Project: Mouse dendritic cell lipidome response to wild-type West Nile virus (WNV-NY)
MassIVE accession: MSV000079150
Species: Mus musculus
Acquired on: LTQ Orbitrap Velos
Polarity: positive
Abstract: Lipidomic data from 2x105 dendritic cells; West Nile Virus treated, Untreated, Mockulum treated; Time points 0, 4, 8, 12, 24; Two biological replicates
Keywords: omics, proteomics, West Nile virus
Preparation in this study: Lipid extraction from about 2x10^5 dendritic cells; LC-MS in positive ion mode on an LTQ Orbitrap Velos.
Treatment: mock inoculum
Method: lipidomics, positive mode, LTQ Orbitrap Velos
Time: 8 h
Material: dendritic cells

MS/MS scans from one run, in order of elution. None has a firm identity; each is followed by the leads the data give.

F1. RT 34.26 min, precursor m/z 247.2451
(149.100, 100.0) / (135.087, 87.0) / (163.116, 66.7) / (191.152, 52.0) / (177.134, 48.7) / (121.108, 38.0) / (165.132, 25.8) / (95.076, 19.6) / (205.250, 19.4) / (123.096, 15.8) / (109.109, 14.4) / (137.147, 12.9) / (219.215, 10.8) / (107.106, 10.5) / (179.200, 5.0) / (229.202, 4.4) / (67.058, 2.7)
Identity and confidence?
Ion formula C18H31+; adduct and structure open. This scan alone may not settle the call. Some main peaks are unassigned, so the spectrum may be mixed.

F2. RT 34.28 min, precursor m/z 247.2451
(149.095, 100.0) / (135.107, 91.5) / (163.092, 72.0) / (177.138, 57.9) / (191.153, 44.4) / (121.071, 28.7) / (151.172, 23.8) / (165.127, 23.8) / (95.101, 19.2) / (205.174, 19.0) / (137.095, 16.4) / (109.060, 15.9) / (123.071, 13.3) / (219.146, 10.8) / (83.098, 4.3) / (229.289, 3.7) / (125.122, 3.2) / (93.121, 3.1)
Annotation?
Ion formula C18H31+; adduct and structure open. This scan alone may not settle the call. Some main peaks are unassigned, so the spectrum may be mixed.

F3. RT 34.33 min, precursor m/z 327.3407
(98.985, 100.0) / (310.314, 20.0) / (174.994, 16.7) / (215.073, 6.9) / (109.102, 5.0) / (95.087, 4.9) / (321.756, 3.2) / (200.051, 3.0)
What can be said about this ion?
Ion formula C20H43N2O+; adduct and structure open. This scan alone may not settle the call.

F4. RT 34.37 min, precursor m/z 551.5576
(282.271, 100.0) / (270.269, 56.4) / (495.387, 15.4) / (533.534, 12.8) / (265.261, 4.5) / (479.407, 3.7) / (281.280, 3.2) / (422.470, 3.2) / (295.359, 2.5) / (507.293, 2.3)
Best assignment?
Formula candidates: C35H71N2O2+ 0.11.

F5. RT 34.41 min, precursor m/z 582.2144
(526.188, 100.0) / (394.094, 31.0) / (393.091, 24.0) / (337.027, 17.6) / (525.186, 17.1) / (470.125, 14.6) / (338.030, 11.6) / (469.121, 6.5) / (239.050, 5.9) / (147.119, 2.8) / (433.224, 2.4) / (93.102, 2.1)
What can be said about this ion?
Formula candidates: C34H32NO8+ 0.10.

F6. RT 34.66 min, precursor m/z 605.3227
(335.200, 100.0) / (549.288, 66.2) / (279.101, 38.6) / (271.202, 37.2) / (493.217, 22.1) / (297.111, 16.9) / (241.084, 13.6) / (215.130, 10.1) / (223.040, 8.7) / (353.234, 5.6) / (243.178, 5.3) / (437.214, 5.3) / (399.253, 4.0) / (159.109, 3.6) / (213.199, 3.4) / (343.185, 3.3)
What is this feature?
Ion formula C33H51O6P2+; adduct and structure open. This scan alone may not settle the call.

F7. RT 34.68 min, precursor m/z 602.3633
(384.213, 100.0) / (165.988, 41.0) = C3HN3NaO4+ / (219.159, 7.4) / (241.240, 6.9) / (385.204, 4.5) / (321.331, 4.2) / (584.534, 4.1) / (585.516, 3.5) / (593.239, 2.9) / (166.921, 2.4) / (557.394, 2.3)
What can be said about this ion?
Likely Cn1c(=O)n(Cc2cc(C(C)(C)C)c(O)c(C(C)(C)C)c2)c(=O)n(Cc2cc(C(C)(C)C)c(O)c(C(C)(C)C)c2)c1=O (C34H49N3O5, [M+Na]+). This scan alone may not settle the call. Estimated probability 0.73.
Possible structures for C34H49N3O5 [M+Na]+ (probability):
  Cn1c(=O)n(Cc2cc(C(C)(C)C)c(O)c(C(C)(C)C)c2)c(=O)n(Cc2cc(C(C)(C)C)c(O)c(C(C)(C)C)c2)c1=O (0.73)
  other (0.27)

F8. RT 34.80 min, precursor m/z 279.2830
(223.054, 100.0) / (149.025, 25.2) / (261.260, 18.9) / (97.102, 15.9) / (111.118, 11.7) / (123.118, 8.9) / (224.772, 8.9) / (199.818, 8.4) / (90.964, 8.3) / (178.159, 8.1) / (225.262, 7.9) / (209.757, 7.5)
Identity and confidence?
Small ions: 111.118 C8H15+, 97.102 C7H13+.

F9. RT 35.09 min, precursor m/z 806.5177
(806.515, 100.0) = precursor / (370.177, 23.0) / (588.347, 14.9) / (152.008, 5.3) = C3H3N3NaO3+ / (184.075, 4.5) / (219.176, 4.5) / (241.159, 4.3) / (195.038, 0.6)
Identity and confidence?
Tentatively CC(C)Cc1cc(Cn2c(=O)n(Cc3cc(CC(C)C)c(O)c(C(C)(C)C)c3)c(=O)n(Cc3cc(CC(C)C)c(O)c(C(C)(C)C)c3)c2=O)cc(C(C)(C)C)c1O or a related isomer (C48H69N3O6, [M+Na]+). Estimated probability 0.51.
Possible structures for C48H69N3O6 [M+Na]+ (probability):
  Irganox 3114, CC(C)(C)c1cc(Cn2c(=O)n(Cc3cc(C(C)(C)C)c(O)c(C(C)(C)C)c3)c(=O)n(Cc3cc(C(C)(C)C)c(O)c(C(C)(C)C)c3)c2=O)cc(C(C)(C)C)c1O (0.30)
  CC(C)Cc1cc(Cn2c(=O)n(Cc3cc(CC(C)C)c(O)c(C(C)(C)C)c3)c(=O)n(Cc3cc(CC(C)C)c(O)c(C(C)(C)C)c3)c2=O)cc(C(C)(C)C)c1O (0.03)
  other (0.67)

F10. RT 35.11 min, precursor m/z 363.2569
(251.128, 100.0) / (149.025, 98.3) = C8H5O3+ / (139.002, 34.1) / (345.318, 28.1) / (135.118, 24.0) = C10H15+ / (95.087, 18.4) = C7H11+ / (123.118, 17.1) = C9H15+ / (121.102, 15.8) = C9H13+ / (109.102, 15.3) = C8H13+ / (313.292, 11.0) / (133.087, 10.3) / (97.102, 9.7) = C7H13+ / (149.133, 8.7) = C11H17+ / (345.080, 7.8) / (283.831, 7.5) / (319.247, 7.3) / (207.918, 7.2)
Annotation?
Ion C22H35O4+, likely [M+H]+ of C22H34O4; structure open. This scan alone may not settle the call. Estimated probability 0.86.

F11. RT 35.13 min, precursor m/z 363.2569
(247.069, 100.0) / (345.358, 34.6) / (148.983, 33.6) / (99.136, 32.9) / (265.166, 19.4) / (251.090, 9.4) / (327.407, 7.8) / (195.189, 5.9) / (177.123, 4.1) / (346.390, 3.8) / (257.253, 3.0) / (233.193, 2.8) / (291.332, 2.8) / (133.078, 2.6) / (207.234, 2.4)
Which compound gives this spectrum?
Ion formula C22H35O4+; adduct and structure open. This scan alone may not settle the call. Some main peaks are unassigned, so the spectrum may be mixed.

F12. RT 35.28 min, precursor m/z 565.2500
(565.254, 100.0) = precursor / (509.190, 99.4) = C25H35O7P2+ loss of C4H8 / (279.117, 54.6) / (271.208, 46.1) = C19H27O+ / (453.126, 34.8) = C21H27O7P2+ / (335.180, 33.4) / (215.145, 30.0) = C15H19O+ / (223.054, 26.9) / (159.082, 10.1) = C11H11O+ / (377.095, 8.4) = C15H23O7P2+ / (327.341, 7.8) / (299.310, 6.7) / (310.316, 6.2) / (281.298, 5.6) / (282.283, 5.6) / (243.177, 5.6) = C17H23O+ / (179.050, 4.4) / (297.131, 4.4)
Identity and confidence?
Ion formula probably C29H43O7P2+. Estimated probability 0.58.

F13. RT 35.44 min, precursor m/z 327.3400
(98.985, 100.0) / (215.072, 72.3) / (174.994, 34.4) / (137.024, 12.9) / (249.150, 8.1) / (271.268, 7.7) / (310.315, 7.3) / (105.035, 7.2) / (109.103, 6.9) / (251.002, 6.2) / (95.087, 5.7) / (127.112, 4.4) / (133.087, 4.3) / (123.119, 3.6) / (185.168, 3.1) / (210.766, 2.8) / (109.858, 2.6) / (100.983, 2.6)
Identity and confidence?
Ion formula C20H43N2O+; adduct and structure open. This scan alone may not settle the call.

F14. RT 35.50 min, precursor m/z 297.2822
(297.281, 100.0) = precursor / (279.271, 15.5) = C19H35O+ loss of H2O / (109.102, 11.7) = C8H13+ / (95.087, 10.5) = C7H11+ / (97.102, 10.4) = C7H13+ / (123.118, 6.8) = C9H15+ / (111.118, 6.7) = C8H15+ / (261.261, 6.2) = C19H33+ loss of 2 H2O / (135.118, 5.6) = C10H15+ / (149.134, 5.4) = C11H17+ / (241.065, 5.1) / (247.244, 5.0) = C18H31+ loss of CH6O2 / (121.103, 4.4) = C9H13+ / (163.150, 4.3) = C12H19+ / (280.274, 4.1) / (262.263, 4.0) / (137.134, 3.6) = C10H17+ / (177.166, 3.2)
Identity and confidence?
Ion C19H37O2+, likely [M+H]+ of C19H36O2; structure open. Estimated probability 0.85.

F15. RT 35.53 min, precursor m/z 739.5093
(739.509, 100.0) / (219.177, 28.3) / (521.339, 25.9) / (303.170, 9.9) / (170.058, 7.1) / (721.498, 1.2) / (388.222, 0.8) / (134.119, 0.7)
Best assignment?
Formula candidates: C40H72N2O8P+ 0.21.
